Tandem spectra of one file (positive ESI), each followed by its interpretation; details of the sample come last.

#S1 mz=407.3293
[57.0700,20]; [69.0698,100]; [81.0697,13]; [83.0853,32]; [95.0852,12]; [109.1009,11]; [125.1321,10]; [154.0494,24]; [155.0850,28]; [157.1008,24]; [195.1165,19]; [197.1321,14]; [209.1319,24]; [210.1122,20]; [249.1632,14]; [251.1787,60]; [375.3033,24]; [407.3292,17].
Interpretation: Tentative composition C29H43O+. tR 9.6 min.
Chance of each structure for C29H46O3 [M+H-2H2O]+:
COC1C=C2C(=CCC3(C)C2CCC3C(C)C=CC(C)C(C)C)C2(C)CCC(O)CC12O, p=17%
not listed, p=83%
Peaks:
407.3292 C29H43O+ precursor
375.3033 C28H39+ (loss of CH4O)
251.1787 C19H23+ (loss of C10H20O)
249.1632 C19H21+ (loss of C10H22O)
209.1319 C16H17+ (loss of C13H26O)
197.1321 C15H17+
195.1165 C15H15+
157.1008 C12H13+
155.0850 C12H11+
125.1321 C9H17+
109.1009 C8H13+
95.0852 C7H11+
83.0853 C6H11+
81.0697 C6H9+
69.0698 C5H9+
57.0700 C4H9+

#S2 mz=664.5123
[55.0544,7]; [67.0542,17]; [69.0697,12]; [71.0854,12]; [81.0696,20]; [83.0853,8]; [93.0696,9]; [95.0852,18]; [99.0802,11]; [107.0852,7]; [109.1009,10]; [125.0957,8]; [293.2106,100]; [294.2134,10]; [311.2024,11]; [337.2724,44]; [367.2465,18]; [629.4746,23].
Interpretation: Ion C39H70NO7+, likely [M+NH4]+ of C39H66O7; structure open. This scan alone may not settle the call. tR 9.7 min.
Peaks:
629.4746 C39H65O6+ (loss of H2O + NH3)
367.2465 C21H35O5+
337.2724 C21H37O3+
293.2106 C18H29O3+
125.0957 C8H13O+
109.1009 C8H13+
107.0852 C8H11+
99.0802 C6H11O+
95.0852 C7H11+
93.0696 C7H9+
83.0853 C6H11+
81.0696 C6H9+
71.0854 C5H11+
69.0697 C5H9+
67.0542 C5H7+
55.0544 C4H7+

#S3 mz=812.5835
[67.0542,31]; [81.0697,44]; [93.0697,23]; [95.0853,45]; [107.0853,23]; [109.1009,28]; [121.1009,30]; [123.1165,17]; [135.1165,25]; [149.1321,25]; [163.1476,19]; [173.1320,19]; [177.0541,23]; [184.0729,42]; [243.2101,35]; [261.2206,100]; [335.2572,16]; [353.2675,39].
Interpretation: Small ions: 173.1320 C13H17+, 163.1476 C12H19+, 149.1321 C11H17+, 135.1165 C10H15+, 123.1165 C9H15+, 121.1009 C9H13+, 109.1009 C8H13+, 107.0853 C8H11+, 95.0853 C7H11+, 93.0697 C7H9+, 81.0697 C6H9+, 67.0542 C5H7+. Formula: undetermined. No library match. tR 9.6 min.

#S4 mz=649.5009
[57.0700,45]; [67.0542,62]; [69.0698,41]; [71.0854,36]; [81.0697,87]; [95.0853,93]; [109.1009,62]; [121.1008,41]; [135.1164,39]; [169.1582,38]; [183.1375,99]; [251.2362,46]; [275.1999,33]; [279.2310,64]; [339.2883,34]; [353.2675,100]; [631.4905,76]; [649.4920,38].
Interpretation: Tentative composition C39H69O7+. tR 9.6 min.
Peaks:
631.4905 C39H67O6+ (loss of H2O)
353.2675 C21H37O4+
339.2883 C21H39O3+
279.2310 C18H31O2+
275.1999 C18H27O2+
251.2362 C17H31O+
183.1375 C11H19O2+
169.1582 C11H21O+
135.1164 C10H15+
121.1008 C9H13+
109.1009 C8H13+
95.0853 C7H11+
81.0697 C6H9+
71.0854 C5H11+
69.0698 C5H9+
67.0542 C5H7+
57.0700 C4H9+

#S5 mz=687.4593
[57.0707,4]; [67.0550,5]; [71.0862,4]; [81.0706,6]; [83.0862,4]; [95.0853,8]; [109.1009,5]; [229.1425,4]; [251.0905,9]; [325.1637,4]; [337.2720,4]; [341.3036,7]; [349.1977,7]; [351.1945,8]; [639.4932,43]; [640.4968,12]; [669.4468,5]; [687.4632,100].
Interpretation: Small ions: 109.1009 C8H13+, 95.0853 C7H11+. Formula: undetermined. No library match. tR 9.7 min.

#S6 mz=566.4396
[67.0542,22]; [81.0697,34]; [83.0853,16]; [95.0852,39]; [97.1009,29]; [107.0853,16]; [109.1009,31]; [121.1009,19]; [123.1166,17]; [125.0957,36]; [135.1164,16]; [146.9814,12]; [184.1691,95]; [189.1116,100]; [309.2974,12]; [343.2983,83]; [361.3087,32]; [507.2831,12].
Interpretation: Tentative composition C33H60NO6+. tR 9.6 min.
Peaks:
361.3087 C24H41O2+
343.2983 C24H39O+
189.1116 C9H17O4+
184.1691 C11H22NO+
135.1164 C10H15+
125.0957 C8H13O+
123.1166 C9H15+
121.1009 C9H13+
109.1009 C8H13+
107.0853 C8H11+
97.1009 C7H13+
95.0852 C7H11+
83.0853 C6H11+
81.0697 C6H9+
67.0542 C5H7+

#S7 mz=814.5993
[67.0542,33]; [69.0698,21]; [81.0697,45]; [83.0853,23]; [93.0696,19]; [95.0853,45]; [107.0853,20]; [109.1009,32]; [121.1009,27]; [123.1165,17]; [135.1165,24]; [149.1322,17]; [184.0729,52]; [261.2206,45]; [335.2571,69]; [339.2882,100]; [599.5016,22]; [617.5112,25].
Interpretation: Small ions: 149.1322 C11H17+, 135.1165 C10H15+, 123.1165 C9H15+, 121.1009 C9H13+, 109.1009 C8H13+, 107.0853 C8H11+, 95.0853 C7H11+, 93.0696 C7H9+, 83.0853 C6H11+, 81.0697 C6H9+, 69.0698 C5H9+, 67.0542 C5H7+. Formula: undetermined. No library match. tR 9.5 min.

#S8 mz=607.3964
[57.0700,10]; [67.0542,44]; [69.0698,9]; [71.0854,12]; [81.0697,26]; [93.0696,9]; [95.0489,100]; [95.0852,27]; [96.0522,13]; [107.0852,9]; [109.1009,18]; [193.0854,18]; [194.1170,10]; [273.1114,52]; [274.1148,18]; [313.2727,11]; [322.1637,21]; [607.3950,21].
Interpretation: Tentative composition C38H55O6+. tR 9.6 min.
Peaks:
607.3950 C38H55O6+ precursor
313.2727 C19H37O3+
273.1114 C16H17O4+
193.0854 C11H13O3+
109.1009 C8H13+
107.0852 C8H11+
95.0852 C7H11+
95.0489 C6H7O+
93.0696 C7H9+
81.0697 C6H9+
71.0854 C5H11+
69.0698 C5H9+
67.0542 C5H7+
57.0700 C4H9+

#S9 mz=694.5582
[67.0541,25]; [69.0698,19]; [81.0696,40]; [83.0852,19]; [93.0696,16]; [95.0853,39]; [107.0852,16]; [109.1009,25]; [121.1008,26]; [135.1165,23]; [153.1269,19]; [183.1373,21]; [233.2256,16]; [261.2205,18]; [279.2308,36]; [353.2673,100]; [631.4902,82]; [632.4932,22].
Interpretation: Candidate ion formulas, none certain: C41H76NO7+ 0.57. Top candidate: [M+H]+ of C41H75NO7. Under C41H76NO7+: fragment formulas: 631.4902 C39H67O6+, 353.2673 C21H37O4+, 279.2308 C18H31O2+, 261.2205 C18H29O+, 233.2256 C17H29+, 183.1373 C11H19O2+, 153.1269 C10H17O+, 135.1165 C10H15+, 121.1008 C9H13+, 109.1009 C8H13+, 107.0852 C8H11+, 95.0853 C7H11+, 93.0696 C7H9+, 83.0852 C6H11+, 81.0696 C6H9+, 69.0698 C5H9+, 67.0541 C5H7+. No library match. tR 9.7 min.

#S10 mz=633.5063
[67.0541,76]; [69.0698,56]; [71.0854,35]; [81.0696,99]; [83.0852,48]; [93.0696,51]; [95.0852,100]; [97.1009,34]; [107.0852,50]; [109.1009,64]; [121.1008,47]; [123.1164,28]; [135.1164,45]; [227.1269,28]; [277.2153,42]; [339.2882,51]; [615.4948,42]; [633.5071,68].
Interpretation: Tentative composition C39H69O6+. tR 9.7 min.
Peaks:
633.5071 C39H69O6+ precursor
615.4948 C39H67O5+ (loss of H2O)
339.2882 C21H39O3+
277.2153 C18H29O2+
227.1269 C12H19O4+
135.1164 C10H15+
123.1164 C9H15+
121.1008 C9H13+
109.1009 C8H13+
107.0852 C8H11+
97.1009 C7H13+
95.0852 C7H11+
93.0696 C7H9+
83.0852 C6H11+
81.0696 C6H9+
71.0854 C5H11+
69.0698 C5H9+
67.0541 C5H7+

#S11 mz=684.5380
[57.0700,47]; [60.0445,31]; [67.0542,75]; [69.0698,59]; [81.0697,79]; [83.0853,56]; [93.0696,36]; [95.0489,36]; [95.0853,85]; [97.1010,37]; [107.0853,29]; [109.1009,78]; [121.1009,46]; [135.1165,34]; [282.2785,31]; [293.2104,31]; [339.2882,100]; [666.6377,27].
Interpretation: Tentative composition C39H74NO8+. tR 9.6 min.
Peaks:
339.2882 C21H39O3+
293.2104 C18H29O3+
282.2785 C18H36NO+
135.1165 C10H15+
121.1009 C9H13+
109.1009 C8H13+
107.0853 C8H11+
97.1010 C7H13+
95.0853 C7H11+
95.0489 C6H7O+
93.0696 C7H9+
83.0853 C6H11+
81.0697 C6H9+
69.0698 C5H9+
67.0542 C5H7+
57.0700 C4H9+

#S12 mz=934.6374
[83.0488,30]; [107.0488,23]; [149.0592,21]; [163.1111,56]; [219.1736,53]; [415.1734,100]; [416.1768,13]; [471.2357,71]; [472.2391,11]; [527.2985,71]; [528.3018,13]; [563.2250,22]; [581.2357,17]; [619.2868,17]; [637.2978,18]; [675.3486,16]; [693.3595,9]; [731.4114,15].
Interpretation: [M+NH4]+ of C56H84O10, probably CC(C)(C)c1cc(CCC(=O)OCC(CO)(COC(=O)CCc2cc(C(C)(C)C)c(O)c(C(C)(C)C)c2)COC(=O)CCc2cc(C(C)(C)C)c(O)c(C(C)(C)C)c2)cc(C(C)(C)C)c1O. tR 9.6 min.
Chance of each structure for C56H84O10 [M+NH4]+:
CC(C)(C)c1cc(CCC(=O)OCC(CO)(COC(=O)CCc2cc(C(C)(C)C)c(O)c(C(C)(C)C)c2)COC(=O)CCc2cc(C(C)(C)C)c(O)c(C(C)(C)C)c2)cc(C(C)(C)C)c1O, p=75%
not listed, p=25%
Peaks:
693.3595 C40H53O10+
637.2978 C36H45O10+
581.2357 C32H37O10+
527.2985 C31H43O7+
471.2357 C27H35O7+
415.1734 C23H27O7+
219.1736 C15H23O+ (*Cc1cc(C(C)(C)C)c(O)c(C(C)(C)C)c1)
163.1111 C11H15O+
149.0592 C9H9O2+
107.0488 C7H7O+ hydroxybenzyl
83.0488 C5H7O+

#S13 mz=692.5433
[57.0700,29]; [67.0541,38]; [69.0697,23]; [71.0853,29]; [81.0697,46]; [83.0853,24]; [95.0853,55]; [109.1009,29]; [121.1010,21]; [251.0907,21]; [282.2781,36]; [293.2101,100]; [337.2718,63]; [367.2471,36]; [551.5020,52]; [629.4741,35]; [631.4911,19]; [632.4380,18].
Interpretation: Candidate ion formulas, none certain: C41H74NO7+ 0.83. Top candidate: [M+H]+ of C41H73NO7. Under C41H74NO7+: fragments: 631.4911 C39H67O6+, 629.4741 C39H65O6+, 551.5020 C35H67O4+, 367.2471 C21H35O5+, 337.2718 C21H37O3+, 293.2101 C18H29O3+, 282.2781 C18H36NO+, 251.0907 C13H15O5+, 121.1010 C9H13+, 109.1009 C8H13+, 95.0853 C7H11+, 83.0853 C6H11+, 81.0697 C6H9+, 71.0853 C5H11+, 69.0697 C5H9+, 67.0541 C5H7+, 57.0700 C4H9+. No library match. tR 9.7 min.

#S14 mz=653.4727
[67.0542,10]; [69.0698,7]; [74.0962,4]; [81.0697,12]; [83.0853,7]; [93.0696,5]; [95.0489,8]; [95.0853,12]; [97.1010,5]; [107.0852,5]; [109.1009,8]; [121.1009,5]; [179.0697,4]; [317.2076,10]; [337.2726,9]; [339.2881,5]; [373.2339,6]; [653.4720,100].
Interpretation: Tentative composition C39H66NaO6+. tR 9.7 min.
Peaks:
653.4720 C39H66NaO6+ precursor
373.2339 C21H34NaO4+
339.2881 C21H39O3+
337.2726 C21H37O3+
317.2076 C18H30NaO3+
179.0697 C10H11O3+
121.1009 C9H13+
109.1009 C8H13+
107.0852 C8H11+
97.1010 C7H13+
95.0853 C7H11+
95.0489 C6H7O+
93.0696 C7H9+
83.0853 C6H11+
81.0697 C6H9+
69.0698 C5H9+
67.0542 C5H7+

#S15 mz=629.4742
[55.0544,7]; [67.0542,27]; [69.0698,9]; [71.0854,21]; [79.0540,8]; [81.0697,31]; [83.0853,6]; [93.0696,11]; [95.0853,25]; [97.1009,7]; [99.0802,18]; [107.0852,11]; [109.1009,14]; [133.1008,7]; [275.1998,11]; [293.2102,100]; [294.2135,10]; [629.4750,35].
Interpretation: Tentative composition C39H65O6+. This scan alone may not settle the call. tR 9.6 min.
Peaks:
629.4750 C39H65O6+ precursor
293.2102 C18H29O3+
275.1998 C18H27O2+
133.1008 C10H13+
109.1009 C8H13+
107.0852 C8H11+
99.0802 C6H11O+
97.1009 C7H13+
95.0853 C7H11+
93.0696 C7H9+
83.0853 C6H11+
81.0697 C6H9+
79.0540 C6H7+
71.0854 C5H11+
69.0698 C5H9+
67.0542 C5H7+
55.0544 C4H7+

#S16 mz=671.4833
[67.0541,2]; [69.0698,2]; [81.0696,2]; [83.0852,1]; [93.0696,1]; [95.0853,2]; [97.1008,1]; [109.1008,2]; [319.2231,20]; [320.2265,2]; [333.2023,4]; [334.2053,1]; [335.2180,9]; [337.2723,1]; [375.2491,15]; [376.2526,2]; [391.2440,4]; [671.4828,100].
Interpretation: Tentative composition C39H68NaO7+. tR 9.6 min.
Peaks:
671.4828 C39H68NaO7+ precursor
391.2440 C21H36NaO5+
375.2491 C21H36NaO4+
337.2723 C21H37O3+
335.2180 C18H32NaO4+
333.2023 C18H30NaO4+
319.2231 C18H32NaO3+
109.1008 C8H13+
97.1008 C7H13+
95.0853 C7H11+
93.0696 C7H9+
83.0852 C6H11+
81.0696 C6H9+
69.0698 C5H9+
67.0541 C5H7+

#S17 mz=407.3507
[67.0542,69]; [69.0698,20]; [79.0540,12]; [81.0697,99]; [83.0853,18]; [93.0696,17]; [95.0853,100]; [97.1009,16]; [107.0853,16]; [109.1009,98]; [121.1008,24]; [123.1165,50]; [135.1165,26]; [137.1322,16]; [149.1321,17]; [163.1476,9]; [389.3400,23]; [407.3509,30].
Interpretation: The ion is C26H47O3+. tR 9.7 min.
Peaks:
407.3509 C26H47O3+ precursor
389.3400 C26H45O2+ (loss of H2O)
163.1476 C12H19+
149.1321 C11H17+
137.1322 C10H17+
135.1165 C10H15+
123.1165 C9H15+
121.1008 C9H13+
109.1009 C8H13+
107.0853 C8H11+
97.1009 C7H13+
95.0853 C7H11+
93.0696 C7H9+
83.0853 C6H11+
81.0697 C6H9+
79.0540 C6H7+
69.0698 C5H9+
67.0542 C5H7+

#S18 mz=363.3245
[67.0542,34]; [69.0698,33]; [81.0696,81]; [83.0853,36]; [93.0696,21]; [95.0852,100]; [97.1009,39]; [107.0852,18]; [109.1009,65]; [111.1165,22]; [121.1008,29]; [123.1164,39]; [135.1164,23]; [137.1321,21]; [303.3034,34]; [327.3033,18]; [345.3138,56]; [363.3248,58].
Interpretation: A weak lead: FA 24:2;O, C24H44O3, [M+H-H2O]+. tR 9.5 min.
Peaks:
363.3248 C24H43O2+ precursor
345.3138 C24H41O+ (loss of H2O)
327.3033 C24H39+ (loss of 2 H2O)
303.3034 C22H39+ (loss of C2H4O2)
137.1321 C10H17+
135.1164 C10H15+
123.1164 C9H15+
121.1008 C9H13+
111.1165 C8H15+
109.1009 C8H13+
107.0852 C8H11+
97.1009 C7H13+
95.0852 C7H11+
93.0696 C7H9+
83.0853 C6H11+
81.0696 C6H9+
69.0698 C5H9+
67.0542 C5H7+

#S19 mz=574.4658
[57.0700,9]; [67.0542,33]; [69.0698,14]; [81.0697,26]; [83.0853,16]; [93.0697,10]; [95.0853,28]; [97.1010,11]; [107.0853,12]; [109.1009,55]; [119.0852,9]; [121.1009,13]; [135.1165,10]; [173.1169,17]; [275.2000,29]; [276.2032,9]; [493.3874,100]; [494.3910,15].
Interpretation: Candidate ion formulas, none certain: C32H64NO7+ 0.83. Under C32H64NO7+: main product ions: 493.3874 C30H53O5+, 275.2000 C18H27O2+, 173.1169 C9H17O3+, 135.1165 C10H15+, 121.1009 C9H13+, 119.0852 C9H11+, 109.1009 C8H13+, 107.0853 C8H11+, 97.1010 C7H13+, 95.0853 C7H11+, 93.0697 C7H9+, 83.0853 C6H11+, 81.0697 C6H9+, 69.0698 C5H9+, 67.0542 C5H7+, 57.0700 C4H9+. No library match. tR 9.6 min.

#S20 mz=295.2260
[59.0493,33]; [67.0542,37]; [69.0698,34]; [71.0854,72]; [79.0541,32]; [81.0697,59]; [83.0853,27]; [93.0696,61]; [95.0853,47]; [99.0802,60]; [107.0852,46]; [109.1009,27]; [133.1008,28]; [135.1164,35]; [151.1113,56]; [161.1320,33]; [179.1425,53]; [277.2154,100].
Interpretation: A weak lead: FA 18:3;O, C18H30O3, [M+H]+. tR 9.6 min.
Peaks:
277.2154 C18H29O2+ (loss of H2O)
179.1425 C12H19O+ (loss of C6H12O2)
161.1320 C12H17+ (loss of C6H14O3)
151.1113 C10H15O+ (loss of C8H16O2)
135.1164 C10H15+ (loss of C8H16O3)
133.1008 C10H13+ (loss of C8H18O3)
109.1009 C8H13+ (loss of C10H18O3)
107.0852 C8H11+ (loss of C10H20O3)
99.0802 C6H11O+ (loss of C12H20O2)
95.0853 C7H11+
93.0696 C7H9+
83.0853 C6H11+
81.0697 C6H9+
79.0541 C6H7+
71.0854 C5H11+
69.0698 C5H9+
67.0542 C5H7+
59.0493 C3H7O+

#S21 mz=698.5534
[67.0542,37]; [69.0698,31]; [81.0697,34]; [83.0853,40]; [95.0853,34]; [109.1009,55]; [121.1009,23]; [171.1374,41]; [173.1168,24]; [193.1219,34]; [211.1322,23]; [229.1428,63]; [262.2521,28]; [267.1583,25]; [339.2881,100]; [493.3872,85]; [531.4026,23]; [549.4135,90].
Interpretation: Ion C40H76NO8+, likely [M+H]+ of C40H75NO8; structure open. This scan alone may not settle the call. tR 9.7 min.
Peaks:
493.3872 C30H53O5+
339.2881 C21H39O3+
267.1583 C15H23O4+
262.2521 C18H32N+
229.1428 C12H21O4+
211.1322 C12H19O3+
193.1219 C12H17O2+
173.1168 C9H17O3+
171.1374 C10H19O2+
121.1009 C9H13+
109.1009 C8H13+
95.0853 C7H11+
83.0853 C6H11+
81.0697 C6H9+
69.0698 C5H9+
67.0542 C5H7+

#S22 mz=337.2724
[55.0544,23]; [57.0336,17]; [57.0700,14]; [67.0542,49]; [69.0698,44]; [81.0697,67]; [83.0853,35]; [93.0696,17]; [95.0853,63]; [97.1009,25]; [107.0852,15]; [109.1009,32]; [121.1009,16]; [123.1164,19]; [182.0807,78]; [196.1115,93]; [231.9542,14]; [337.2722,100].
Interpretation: The ion is C21H37O3+. tR 9.7 min.
Peaks:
337.2722 C21H37O3+ precursor
123.1164 C9H15+
121.1009 C9H13+
109.1009 C8H13+
107.0852 C8H11+
97.1009 C7H13+
95.0853 C7H11+
93.0696 C7H9+
83.0853 C6H11+
81.0697 C6H9+
69.0698 C5H9+
67.0542 C5H7+
57.0700 C4H9+
57.0336 C3H5O+
55.0544 C4H7+

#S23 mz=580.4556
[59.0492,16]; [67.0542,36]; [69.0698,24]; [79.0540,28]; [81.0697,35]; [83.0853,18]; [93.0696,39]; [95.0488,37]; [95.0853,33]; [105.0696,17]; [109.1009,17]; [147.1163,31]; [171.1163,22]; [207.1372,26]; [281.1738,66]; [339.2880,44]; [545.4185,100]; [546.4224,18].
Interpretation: Ion C34H62NO6+, likely [M+NH4]+ of C34H58O6; structure open. tR 9.5 min.
Peaks:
545.4185 C34H57O5+ (loss of H2O + NH3)
339.2880 C21H39O3+
281.1738 C16H25O4+
207.1372 C13H19O2+
171.1163 C13H15+
147.1163 C11H15+
109.1009 C8H13+
105.0696 C8H9+
95.0853 C7H11+
95.0488 C6H7O+
93.0696 C7H9+
83.0853 C6H11+
81.0697 C6H9+
79.0540 C6H7+
69.0698 C5H9+
67.0542 C5H7+
59.0492 C3H7O+

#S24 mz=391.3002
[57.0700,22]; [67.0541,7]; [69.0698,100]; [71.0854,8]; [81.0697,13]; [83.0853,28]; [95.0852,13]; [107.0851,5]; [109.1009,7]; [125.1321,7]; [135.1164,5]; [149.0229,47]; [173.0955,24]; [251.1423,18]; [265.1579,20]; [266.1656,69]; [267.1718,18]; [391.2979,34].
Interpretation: Small ions: 135.1164 C10H15+, 125.1321 C9H17+, 109.1009 C8H13+, 95.0852 C7H11+, 83.0853 C6H11+, 81.0697 C6H9+, 71.0854 C5H11+, 69.0698 C5H9+, 67.0541 C5H7+, 57.0700 C4H9+. Formula: undetermined. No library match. tR 9.7 min.

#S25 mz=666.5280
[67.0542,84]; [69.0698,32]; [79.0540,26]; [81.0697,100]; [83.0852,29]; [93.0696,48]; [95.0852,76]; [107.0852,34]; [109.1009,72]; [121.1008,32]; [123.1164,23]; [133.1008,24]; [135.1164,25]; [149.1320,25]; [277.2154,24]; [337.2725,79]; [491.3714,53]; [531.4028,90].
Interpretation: Candidate ion formulas, none certain: C39H72NO7+ 0.88. Under C39H72NO7+: fragments: 491.3714 C30H51O5+, 337.2725 C21H37O3+, 277.2154 C18H29O2+, 149.1320 C11H17+, 135.1164 C10H15+, 133.1008 C10H13+, 123.1164 C9H15+, 121.1008 C9H13+, 109.1009 C8H13+, 107.0852 C8H11+, 95.0852 C7H11+, 93.0696 C7H9+, 83.0852 C6H11+, 81.0697 C6H9+, 79.0540 C6H7+, 69.0698 C5H9+, 67.0542 C5H7+. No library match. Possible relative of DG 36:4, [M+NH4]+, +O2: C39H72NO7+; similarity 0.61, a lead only. tR 9.6 min.

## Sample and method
Study organism: Alternaria
MS platform: Q Exactive
Run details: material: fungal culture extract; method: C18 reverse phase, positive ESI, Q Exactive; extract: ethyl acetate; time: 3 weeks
Data set: Chemical and Genetic Fungal Diversity
